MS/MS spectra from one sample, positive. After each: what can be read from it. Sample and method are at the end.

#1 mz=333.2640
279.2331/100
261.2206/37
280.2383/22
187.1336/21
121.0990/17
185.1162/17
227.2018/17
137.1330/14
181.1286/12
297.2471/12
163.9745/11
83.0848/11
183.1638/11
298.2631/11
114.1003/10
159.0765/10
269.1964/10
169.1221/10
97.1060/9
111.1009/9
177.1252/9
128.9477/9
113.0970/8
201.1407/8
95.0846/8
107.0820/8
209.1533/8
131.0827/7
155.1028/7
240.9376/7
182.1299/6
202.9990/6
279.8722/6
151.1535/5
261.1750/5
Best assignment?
C18H37O5+; most likely C18H36O5 as [M+H]+. No structure assigned. Retention time: 288 s.

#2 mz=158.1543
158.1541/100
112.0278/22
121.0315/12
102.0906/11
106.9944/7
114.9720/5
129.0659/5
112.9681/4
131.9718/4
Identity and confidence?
C9H20NO+; most likely C9H19NO as [M+H]+. No structure assigned. Retention time: 262 s.

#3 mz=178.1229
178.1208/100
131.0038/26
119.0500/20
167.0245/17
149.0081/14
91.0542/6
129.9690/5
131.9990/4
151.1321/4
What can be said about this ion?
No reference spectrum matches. No confident formula. Precursor loses C3H9N to 119.0500. Small ions: 91.0542 C7H7+. Retention time: 273 s.

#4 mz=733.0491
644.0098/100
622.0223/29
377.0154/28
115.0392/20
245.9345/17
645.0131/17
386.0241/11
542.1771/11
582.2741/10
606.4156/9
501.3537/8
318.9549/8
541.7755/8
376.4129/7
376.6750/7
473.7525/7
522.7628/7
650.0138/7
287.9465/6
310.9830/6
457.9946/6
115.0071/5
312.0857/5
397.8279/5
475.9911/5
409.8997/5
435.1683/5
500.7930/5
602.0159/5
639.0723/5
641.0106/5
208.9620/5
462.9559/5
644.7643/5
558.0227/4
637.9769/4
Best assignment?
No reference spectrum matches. Formula candidates: C30H21O22+ (59% of fragment height). Small ions: 115.0392 C5H7O3+. Retention time: 37 s.

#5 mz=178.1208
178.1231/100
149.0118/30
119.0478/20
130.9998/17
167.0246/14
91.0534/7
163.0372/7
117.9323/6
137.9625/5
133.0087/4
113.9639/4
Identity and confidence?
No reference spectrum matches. No confident formula. Precursor loses C3H9N to 119.0478. Small ions: 91.0534 C7H7+. Retention time: 178 s.

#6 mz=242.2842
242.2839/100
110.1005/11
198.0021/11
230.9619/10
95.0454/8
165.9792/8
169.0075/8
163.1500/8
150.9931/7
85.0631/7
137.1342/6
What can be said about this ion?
Ion formula probably C16H36N+. Retention time: 296 s.

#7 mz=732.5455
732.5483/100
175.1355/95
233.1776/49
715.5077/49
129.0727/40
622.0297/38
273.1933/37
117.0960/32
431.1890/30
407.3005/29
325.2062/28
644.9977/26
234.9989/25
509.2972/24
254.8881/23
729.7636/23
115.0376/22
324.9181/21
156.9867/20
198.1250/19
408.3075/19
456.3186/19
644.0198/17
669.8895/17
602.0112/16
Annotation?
Ion formula probably C36H78NO13+. This scan alone may not settle the call. Retention time: 333 s.

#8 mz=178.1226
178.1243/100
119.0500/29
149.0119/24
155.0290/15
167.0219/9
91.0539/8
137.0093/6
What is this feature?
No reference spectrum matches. No confident formula. Precursor loses C3H9N to 119.0500. Small ions: 91.0539 C7H7+. Retention time: 106 s.

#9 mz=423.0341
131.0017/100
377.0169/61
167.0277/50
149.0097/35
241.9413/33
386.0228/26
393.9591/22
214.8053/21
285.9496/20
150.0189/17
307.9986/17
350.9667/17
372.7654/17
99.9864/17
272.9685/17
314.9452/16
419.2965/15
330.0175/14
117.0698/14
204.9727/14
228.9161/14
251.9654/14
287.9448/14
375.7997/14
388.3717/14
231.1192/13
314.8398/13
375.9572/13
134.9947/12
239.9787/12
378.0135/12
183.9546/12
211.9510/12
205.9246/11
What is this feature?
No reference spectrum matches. No confident formula. Precursor loses CH3NO to 378.0135. Small ions: 117.0698 C9H9+. Retention time: 133 s.

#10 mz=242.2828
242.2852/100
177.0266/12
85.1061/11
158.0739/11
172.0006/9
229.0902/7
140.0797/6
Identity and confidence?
Composition C16H36N+; not identified further. This scan alone may not settle the call. Retention time: 310 s.

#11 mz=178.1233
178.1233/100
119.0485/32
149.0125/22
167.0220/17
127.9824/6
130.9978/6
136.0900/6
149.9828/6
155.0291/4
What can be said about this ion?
Composition C11H16NO+; not identified further. This scan alone may not settle the call. Retention time: 159 s.

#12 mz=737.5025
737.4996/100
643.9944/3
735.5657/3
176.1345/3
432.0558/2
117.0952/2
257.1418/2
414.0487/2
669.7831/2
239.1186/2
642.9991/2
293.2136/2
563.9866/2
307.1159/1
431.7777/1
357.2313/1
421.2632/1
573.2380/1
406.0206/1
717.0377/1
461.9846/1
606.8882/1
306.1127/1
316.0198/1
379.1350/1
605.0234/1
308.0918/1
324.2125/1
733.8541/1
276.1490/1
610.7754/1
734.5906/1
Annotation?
Ion formula probably C36H74NaO13+. This ion alone may not settle the call. Retention time: 333 s.

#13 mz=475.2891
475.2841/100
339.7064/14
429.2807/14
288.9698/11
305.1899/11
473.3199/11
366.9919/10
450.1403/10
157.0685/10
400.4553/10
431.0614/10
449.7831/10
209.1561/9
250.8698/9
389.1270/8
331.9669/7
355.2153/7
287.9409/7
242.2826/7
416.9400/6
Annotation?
Ion formula probably C28H43O4S+. This scan alone may not settle the call. Retention time: 282 s.

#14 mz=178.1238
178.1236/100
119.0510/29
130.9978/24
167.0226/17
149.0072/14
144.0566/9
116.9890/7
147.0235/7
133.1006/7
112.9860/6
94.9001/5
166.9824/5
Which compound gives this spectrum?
Composition C11H16NO+; not identified further. This scan alone may not settle the call. Retention time: 243 s.

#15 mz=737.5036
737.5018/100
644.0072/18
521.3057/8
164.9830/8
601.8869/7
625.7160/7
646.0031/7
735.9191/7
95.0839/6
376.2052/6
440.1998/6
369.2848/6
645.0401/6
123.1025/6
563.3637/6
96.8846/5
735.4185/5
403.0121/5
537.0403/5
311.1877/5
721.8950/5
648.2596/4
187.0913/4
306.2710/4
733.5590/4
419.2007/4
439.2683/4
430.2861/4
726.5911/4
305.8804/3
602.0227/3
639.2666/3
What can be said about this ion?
Ion formula probably C36H74NaO13+. This ion alone may not settle the call. Retention time: 332 s.

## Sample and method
Instrument: maXis
Study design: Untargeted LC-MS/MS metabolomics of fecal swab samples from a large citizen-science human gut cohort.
Run type: blank
Data set: AmericanGut3K dataset
Tags: Fecal
